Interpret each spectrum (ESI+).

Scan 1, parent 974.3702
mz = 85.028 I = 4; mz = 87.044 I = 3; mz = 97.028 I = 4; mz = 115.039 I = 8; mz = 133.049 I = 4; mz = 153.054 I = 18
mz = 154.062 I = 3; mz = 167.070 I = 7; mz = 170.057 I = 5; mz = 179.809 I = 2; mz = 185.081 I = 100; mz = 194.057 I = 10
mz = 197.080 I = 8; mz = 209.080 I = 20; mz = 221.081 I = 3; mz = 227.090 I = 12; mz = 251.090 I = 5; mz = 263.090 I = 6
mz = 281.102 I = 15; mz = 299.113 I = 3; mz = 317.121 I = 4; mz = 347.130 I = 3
Ion formula probably C40H64NO26+. Confidence 0.67. It comes off at 2.2 min.
Peak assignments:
  115.039 = C5H7O3+
  153.054 = C8H9O3+
  167.070 = C9H11O3+
  185.081 = C9H13O4+
  194.057 = C10H10O4+•
  197.080 = C10H13O4+
  209.080 = C11H13O4+
  227.090 = C11H15O5+
  251.090 = C13H15O5+
  281.102 = C14H17O6+

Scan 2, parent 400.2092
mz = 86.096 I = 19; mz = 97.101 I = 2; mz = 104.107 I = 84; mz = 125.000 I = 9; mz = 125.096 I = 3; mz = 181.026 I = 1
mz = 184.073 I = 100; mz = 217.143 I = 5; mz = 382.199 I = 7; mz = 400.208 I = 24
A weak lead: LPC 8:0;O, C16H34NO8P, [M+H]+. Confidence 0.62. It comes off at 2.2 min.
Peak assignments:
  86.096 = C5H12N+
  104.107 = C5H14NO+
  125.000 = C2H6O4P+
  184.073 = C5H15NO4P+
  217.143 = C11H21O4+
  382.199 = C16H33NO7P+
  400.208 = C16H35NO8P+ (precursor)

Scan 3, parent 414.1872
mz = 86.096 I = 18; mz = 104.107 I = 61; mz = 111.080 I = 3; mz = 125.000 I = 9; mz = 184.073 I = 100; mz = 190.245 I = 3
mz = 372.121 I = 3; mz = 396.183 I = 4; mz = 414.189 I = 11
A weak lead: LPC 8:1;O2, C16H32NO9P, [M+H]+. Confidence 0.68. It comes off at 2.2 min.
Peak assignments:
  86.096 = C5H12N+
  104.107 = C5H14NO+
  125.000 = C2H6O4P+
  184.073 = C5H15NO4P+
  414.189 = C16H33NO9P+ (precursor)

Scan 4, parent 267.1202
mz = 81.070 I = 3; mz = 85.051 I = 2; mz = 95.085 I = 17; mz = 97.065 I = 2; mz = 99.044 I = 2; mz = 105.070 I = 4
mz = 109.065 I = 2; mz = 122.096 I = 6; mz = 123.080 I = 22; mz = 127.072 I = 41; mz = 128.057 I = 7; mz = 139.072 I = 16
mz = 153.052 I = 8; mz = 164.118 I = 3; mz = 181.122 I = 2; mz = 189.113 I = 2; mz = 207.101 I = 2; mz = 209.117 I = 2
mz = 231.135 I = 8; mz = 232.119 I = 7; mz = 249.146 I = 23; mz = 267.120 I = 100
C12H20NaO5+; most likely C12H20O5 as [M+Na]+. No structure assigned. This scan alone may not settle the call. Confidence 0.75. It comes off at 2.2 min.
Peak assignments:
  81.070 = C6H9+
  95.085 = C7H11+
  97.065 = C6H9O+
  99.044 = C5H7O2+
  105.070 = C8H9+
  109.065 = C7H9O+
  123.080 = C8H11O+
  127.072 = C5H12NaO2+
  139.072 = C6H12NaO2+
  153.052 = C6H10NaO3+
  181.122 = C11H17O2+
  189.113 = C9H17O4+
  207.101 = C12H15O3+
  209.117 = C12H17O3+
  267.120 = C12H20NaO5+ (precursor)

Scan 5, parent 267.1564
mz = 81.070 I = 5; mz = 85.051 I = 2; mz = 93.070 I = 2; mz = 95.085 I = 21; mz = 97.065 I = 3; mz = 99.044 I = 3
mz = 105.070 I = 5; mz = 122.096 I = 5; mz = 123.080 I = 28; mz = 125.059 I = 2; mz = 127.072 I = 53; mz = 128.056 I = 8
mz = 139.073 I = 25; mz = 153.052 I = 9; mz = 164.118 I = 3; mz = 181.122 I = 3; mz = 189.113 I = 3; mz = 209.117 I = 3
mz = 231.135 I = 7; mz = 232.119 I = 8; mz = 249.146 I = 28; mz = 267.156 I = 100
Ion formula probably C13H24NaO4+. Another ion of the same compound would help confirm this. Confidence 0.60. It comes off at 2.2 min.
Peak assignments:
  81.070 = C6H9+
  93.070 = C7H9+
  95.085 = C7H11+
  97.065 = C6H9O+
  99.044 = C5H7O2+
  105.070 = C8H9+
  123.080 = C8H11O+
  125.059 = C7H9O2+
  127.072 = C5H12NaO2+
  139.073 = C6H12NaO2+
  153.052 = C6H10NaO3+
  181.122 = C11H17O2+
  249.146 = C13H22NaO3+
  267.156 = C13H24NaO4+ (precursor)

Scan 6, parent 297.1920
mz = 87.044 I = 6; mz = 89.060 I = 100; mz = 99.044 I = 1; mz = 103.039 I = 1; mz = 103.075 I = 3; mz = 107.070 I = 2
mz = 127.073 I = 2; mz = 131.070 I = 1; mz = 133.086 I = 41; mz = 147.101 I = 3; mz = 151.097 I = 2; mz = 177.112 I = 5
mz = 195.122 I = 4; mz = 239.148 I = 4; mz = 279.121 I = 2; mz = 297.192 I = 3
Ion formula probably C14H25N4O3+. Another ion of the same compound would help confirm this. Confidence 0.75. It comes off at 2.3 min.
Peak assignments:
  87.044 = C4H7O2+
  297.192 = C14H25N4O3+ (precursor)

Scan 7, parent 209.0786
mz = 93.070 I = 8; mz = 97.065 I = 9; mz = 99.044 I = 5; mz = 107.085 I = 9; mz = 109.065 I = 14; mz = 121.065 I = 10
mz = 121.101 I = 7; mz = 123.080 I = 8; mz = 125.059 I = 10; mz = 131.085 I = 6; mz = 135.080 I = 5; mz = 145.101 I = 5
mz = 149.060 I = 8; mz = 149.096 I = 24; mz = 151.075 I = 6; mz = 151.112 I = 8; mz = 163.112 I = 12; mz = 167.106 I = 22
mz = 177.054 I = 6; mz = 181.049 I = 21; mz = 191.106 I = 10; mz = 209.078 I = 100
Small ions: 125.059 C7H9O2+, 123.080 C8H11O+, 109.065 C7H9O+, 107.085 C8H11+, 99.044 C5H7O2+, 97.065 C6H9O+, 93.070 C7H9+. It comes off at 2.3 min.

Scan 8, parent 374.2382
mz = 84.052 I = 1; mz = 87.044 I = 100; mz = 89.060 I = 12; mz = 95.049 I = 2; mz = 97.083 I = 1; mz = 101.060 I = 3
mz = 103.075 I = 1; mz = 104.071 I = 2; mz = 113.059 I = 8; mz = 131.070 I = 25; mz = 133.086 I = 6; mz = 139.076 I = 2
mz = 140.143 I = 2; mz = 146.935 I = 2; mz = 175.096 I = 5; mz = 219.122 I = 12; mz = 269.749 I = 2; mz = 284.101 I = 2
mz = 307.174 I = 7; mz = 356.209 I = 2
Ion formula probably C15H36NO9+. Confidence 0.66. It comes off at 2.4 min.
Chance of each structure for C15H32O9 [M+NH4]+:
  COC(O)COCCOCCOCCOCCOCCOCCO 41%
  none of these 59%
Peak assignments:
  87.044 = C4H7O2+
  89.060 = C4H9O2+
  113.059 = C6H9O2+
  131.070 = C6H11O3+
  133.086 = C6H13O3+
  175.096 = C8H15O4+
  307.174 = C14H27O7+

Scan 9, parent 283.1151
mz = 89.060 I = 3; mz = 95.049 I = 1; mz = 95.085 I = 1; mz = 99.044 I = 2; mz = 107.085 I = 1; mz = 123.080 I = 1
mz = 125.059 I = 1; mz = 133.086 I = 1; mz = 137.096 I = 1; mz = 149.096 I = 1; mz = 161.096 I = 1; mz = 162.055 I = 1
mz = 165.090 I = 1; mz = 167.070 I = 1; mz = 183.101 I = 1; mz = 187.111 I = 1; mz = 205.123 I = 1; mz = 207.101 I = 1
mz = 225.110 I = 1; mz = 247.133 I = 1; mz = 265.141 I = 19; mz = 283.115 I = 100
The ion is C12H20NaO6+. This scan alone may not settle the call. It comes off at 2.4 min.

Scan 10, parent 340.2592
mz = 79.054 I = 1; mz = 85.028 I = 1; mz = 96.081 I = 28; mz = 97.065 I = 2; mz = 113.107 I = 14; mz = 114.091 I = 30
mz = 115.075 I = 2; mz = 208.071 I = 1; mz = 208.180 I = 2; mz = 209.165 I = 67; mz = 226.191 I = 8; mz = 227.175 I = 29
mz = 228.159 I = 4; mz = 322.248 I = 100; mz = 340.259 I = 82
Likely O=C1CCCCCNC(=O)CCCCCNC(=O)CCCCCN1 (C18H33N3O3, [M+H]+). Class: Lactams. Confidence 0.75. It comes off at 2.4 min.
Chance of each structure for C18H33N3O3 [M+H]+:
  O=C1CCCCCNC(=O)CCCCCNC(=O)CCCCCN1 75%
  none of these 25%
Peak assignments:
  96.081 = C6H10N+
  113.107 = C6H13N2+
  114.091 = C6H12NO+
  209.165 = C12H21N2O+
  226.191 = C12H24N3O+
  227.175 = C12H23N2O2+
  322.248 = C18H32N3O2+
  340.259 = C18H34N3O3+ (precursor)

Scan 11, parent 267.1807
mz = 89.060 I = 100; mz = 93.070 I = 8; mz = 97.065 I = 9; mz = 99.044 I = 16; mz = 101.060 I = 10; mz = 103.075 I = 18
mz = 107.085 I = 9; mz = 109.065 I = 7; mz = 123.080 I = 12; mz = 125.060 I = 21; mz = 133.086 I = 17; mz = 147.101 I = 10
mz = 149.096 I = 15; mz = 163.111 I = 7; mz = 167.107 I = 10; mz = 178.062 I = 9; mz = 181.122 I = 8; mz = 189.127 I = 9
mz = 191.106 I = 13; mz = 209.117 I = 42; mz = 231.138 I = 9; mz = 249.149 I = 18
C12H27O6+; most likely C12H26O6 as [M+H]+. No structure assigned. Confidence 0.87. It comes off at 2.4 min.
Peak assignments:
  89.060 = C4H9O2+
  93.070 = C7H9+
  97.065 = C6H9O+
  99.044 = C5H7O2+
  101.060 = C5H9O2+
  103.075 = C5H11O2+
  107.085 = C8H11+
  109.065 = C7H9O+
  123.080 = C8H11O+
  125.060 = C7H9O2+
  133.086 = C6H13O3+
  147.101 = C7H15O3+
  149.096 = C10H13O+
  163.111 = C11H15O+
  167.107 = C10H15O2+
  181.122 = C11H17O2+

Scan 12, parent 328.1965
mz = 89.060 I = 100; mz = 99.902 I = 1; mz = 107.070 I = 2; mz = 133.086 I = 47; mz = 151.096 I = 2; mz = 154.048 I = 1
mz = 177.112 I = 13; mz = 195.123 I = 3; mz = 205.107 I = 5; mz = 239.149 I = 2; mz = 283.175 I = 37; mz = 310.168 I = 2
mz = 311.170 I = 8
Likely O=COCCOCCOCCOCCOCCOCCO (C13H26O8, [M+NH4]+). Class: Carboxylic acids and derivatives. Confidence 0.73. It comes off at 2.4 min.
Chance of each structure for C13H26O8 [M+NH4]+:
  O=COCCOCCOCCOCCOCCOCCO 73%
  none of these 27%
Peak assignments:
  89.060 = C4H9O2+ from *CCOCCO
  133.086 = C6H13O3+ from *CCOCCOCCO
  177.112 = C8H17O4+ from *CCOCCOCCOCCO
  283.175 = C12H27O7+
  311.170 = C13H27O8+

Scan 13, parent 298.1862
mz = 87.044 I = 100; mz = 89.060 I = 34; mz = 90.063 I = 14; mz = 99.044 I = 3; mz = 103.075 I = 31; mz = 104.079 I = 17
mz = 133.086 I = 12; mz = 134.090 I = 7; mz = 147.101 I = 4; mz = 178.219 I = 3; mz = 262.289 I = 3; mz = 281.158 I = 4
C12H28NO7+; most likely C12H24O7 as [M+NH4]+. No structure assigned. Confidence 0.83. It comes off at 2.4 min.
Chance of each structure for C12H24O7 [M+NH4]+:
  COCCOCCOCCOCCOCC(=O)OC 12%
  COCCOCCOCCOCC(=O)OCCOC (in silico) 9%
  none of these 79%
Peak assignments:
  87.044 = C4H7O2+
  89.060 = C4H9O2+
  103.075 = C5H11O2+
  133.086 = C6H13O3+

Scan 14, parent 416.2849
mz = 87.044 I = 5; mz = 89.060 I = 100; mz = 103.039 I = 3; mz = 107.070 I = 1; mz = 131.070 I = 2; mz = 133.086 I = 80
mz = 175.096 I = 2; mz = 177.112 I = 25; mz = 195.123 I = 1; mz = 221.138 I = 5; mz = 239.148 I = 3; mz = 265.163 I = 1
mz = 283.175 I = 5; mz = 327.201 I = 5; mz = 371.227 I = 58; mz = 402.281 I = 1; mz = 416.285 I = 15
C18H42NO9+; most likely C18H38O9 as [M+NH4]+. No structure assigned. Class: Organooxygen compounds. Confidence 0.84. It comes off at 2.4 min.
Chance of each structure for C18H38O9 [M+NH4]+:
  3,6,9,12,15,18,21,24-octaoxahexacosan-1-ol, CCOCCOCCOCCOCCOCCOCCOCCOCCO 41%
  none of these 59%
Peak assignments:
  87.044 = C4H7O2+
  89.060 = C4H9O2+
  133.086 = C6H13O3+
  177.112 = C8H17O4+
  221.138 = C10H21O5+
  283.175 = C12H27O7+
  327.201 = C14H31O8+
  371.227 = C16H35O9+
  416.285 = C18H42NO9+ (precursor)

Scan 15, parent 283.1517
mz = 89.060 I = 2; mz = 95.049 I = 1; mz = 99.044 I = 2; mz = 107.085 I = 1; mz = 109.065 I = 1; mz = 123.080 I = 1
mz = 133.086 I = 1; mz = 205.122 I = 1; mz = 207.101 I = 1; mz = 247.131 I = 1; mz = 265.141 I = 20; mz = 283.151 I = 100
C13H24NaO5+; most likely C13H24O5 as [M+Na]+. No structure assigned. Confidence 0.81. It comes off at 2.4 min.
Peak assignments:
  89.060 = C4H9O2+
  95.049 = C6H7O+
  99.044 = C5H7O2+
  265.141 = C13H22NaO4+
  283.151 = C13H24NaO5+ (precursor)

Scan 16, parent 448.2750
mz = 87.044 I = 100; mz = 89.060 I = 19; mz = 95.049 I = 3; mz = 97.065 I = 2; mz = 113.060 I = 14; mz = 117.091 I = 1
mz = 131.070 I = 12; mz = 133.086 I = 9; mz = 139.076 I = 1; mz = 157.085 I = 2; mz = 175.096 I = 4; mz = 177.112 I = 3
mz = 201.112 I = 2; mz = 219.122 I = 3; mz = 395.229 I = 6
Ion formula probably C18H42NO11+. Confidence 0.66. It comes off at 2.4 min.
Peak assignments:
  87.044 = C4H7O2+
  89.060 = C4H9O2+
  113.060 = C6H9O2+
  131.070 = C6H11O3+
  133.086 = C6H13O3+

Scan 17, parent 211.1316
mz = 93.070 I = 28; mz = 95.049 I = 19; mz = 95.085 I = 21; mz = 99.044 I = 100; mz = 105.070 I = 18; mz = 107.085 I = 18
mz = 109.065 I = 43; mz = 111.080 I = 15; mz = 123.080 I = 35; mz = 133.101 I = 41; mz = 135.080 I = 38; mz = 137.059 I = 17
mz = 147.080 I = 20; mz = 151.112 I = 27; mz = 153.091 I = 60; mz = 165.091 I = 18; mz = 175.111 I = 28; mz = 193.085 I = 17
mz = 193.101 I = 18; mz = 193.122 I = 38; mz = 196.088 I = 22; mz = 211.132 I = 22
Mass differences fit H2O to 193.122, 2 H2O to 175.111, C2H6O to 165.091, C2H4O2 to 151.112. Small ions: 151.112 C10H15O+, 135.080 C9H11O+, 133.101 C10H13+, 123.080 C8H11O+, 111.080 C7H11O+, 109.065 C7H9O+, 107.085 C8H11+, 105.070 C8H9+, 99.044 C5H7O2+, 95.085 C7H11+, 95.049 C6H7O+, 93.070 C7H9+. It comes off at 2.5 min.

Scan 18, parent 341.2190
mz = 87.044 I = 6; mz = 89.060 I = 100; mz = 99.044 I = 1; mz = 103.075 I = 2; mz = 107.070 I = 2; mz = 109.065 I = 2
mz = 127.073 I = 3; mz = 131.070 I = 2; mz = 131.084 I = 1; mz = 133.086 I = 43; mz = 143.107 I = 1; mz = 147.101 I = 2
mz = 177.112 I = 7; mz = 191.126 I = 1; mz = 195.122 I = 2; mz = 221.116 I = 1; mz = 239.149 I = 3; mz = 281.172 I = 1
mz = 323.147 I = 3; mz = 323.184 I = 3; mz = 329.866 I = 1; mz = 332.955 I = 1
Small ions: 133.086 C6H13O3+, 89.060 C4H9O2+, 87.044 C4H7O2+. Possible markers: 133.086 (polyethylene glycol unit), 89.060 (polyethylene glycol unit). It comes off at 2.5 min.

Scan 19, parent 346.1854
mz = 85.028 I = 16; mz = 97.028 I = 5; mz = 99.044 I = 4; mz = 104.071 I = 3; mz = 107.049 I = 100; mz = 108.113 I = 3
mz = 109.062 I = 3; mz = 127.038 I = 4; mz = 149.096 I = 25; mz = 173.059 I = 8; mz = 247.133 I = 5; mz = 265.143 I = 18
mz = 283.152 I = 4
Tentatively Rhododendrin, CC(CCc1ccc(O)cc1)OC1OC(CO)C(O)C(O)C1O or a related isomer (C16H24O7, [M+NH4]+). Confidence 0.57. It comes off at 2.5 min.
Chance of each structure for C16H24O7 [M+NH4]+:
  Rhododendrin, CC(CCc1ccc(O)cc1)OC1OC(CO)C(O)C(O)C1O 57%
  CC(O)CCc1ccc(OC2OC(CO)C(O)C(O)C2O)cc1 12%
  none of these 31%
Peak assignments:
  85.028 = C4H5O2+
  97.028 = C5H5O2+
  99.044 = C5H7O2+
  107.049 = C7H7O+
  127.038 = C6H7O3+
  149.096 = C10H13O+
  173.059 = C11H9O2+
  247.133 = C15H19O3+
  265.143 = C15H21O4+

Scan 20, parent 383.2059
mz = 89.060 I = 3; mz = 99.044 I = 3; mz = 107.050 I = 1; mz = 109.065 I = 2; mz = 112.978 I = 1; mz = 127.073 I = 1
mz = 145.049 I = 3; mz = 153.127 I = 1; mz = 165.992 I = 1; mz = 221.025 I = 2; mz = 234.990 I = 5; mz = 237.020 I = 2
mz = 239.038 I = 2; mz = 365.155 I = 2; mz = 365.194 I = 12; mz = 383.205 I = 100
Mass differences fit H2O to 365.194. Small ions: 153.127 C10H17O+, 145.049 C6H9O4+, 109.065 C7H9O+, 99.044 C5H7O2+, 89.060 C4H9O2+. Possible markers: 89.060 (polyethylene glycol unit). It comes off at 2.6 min.

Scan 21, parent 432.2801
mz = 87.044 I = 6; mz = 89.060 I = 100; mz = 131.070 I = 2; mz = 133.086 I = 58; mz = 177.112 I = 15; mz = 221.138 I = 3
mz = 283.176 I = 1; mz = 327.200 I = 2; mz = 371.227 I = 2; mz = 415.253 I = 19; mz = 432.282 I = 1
Likely Nonaethylene glycol, OCCOCCOCCOCCOCCOCCOCCOCCOCCO (C18H38O10, [M+NH4]+). Class: Organooxygen compounds. Confidence 0.88. It comes off at 2.6 min.
Chance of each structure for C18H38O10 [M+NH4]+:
  Nonaethylene glycol, OCCOCCOCCOCCOCCOCCOCCOCCOCCO 88%
  none of these 12%
Peak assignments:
  87.044 = C4H7O2+
  89.060 = C4H9O2+ from *CCOCCO
  133.086 = C6H13O3+ from *CCOCCOCCO
  177.112 = C8H17O4+ from *CCOCCOCCOCCO
  415.253 = C18H39O10+
  432.282 = C18H42NO10+ (precursor)

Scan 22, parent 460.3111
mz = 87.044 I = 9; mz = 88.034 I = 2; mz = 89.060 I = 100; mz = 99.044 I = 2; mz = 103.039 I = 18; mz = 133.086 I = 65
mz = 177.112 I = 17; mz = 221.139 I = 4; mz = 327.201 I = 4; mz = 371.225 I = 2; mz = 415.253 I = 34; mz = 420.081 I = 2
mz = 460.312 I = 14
Tentatively PEG-10EO, CCOCCOCCOCCOCCOCCOCCOCCOCCOCCO (C20H42O10, [M+NH4]+). Class: Organooxygen compounds. Confidence 0.54. It comes off at 2.6 min.
Chance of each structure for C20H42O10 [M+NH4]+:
  PEG-10EO, CCOCCOCCOCCOCCOCCOCCOCCOCCOCCO 54%
  none of these 46%
Peak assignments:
  87.044 = C4H7O2+
  89.060 = C4H9O2+
  103.039 = C4H7O3+
  133.086 = C6H13O3+
  177.112 = C8H17O4+
  221.139 = C10H21O5+
  415.253 = C18H39O10+
  460.312 = C20H46NO10+ (precursor)

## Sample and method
Organism listed for the study: Homo sapiens
Mass spectrometer: Q Exactive
Study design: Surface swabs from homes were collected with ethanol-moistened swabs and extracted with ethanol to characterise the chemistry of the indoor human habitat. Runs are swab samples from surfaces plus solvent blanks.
Setting: house
Material: surface swab
Extract: ethanol
Study: Homechem LCMS data
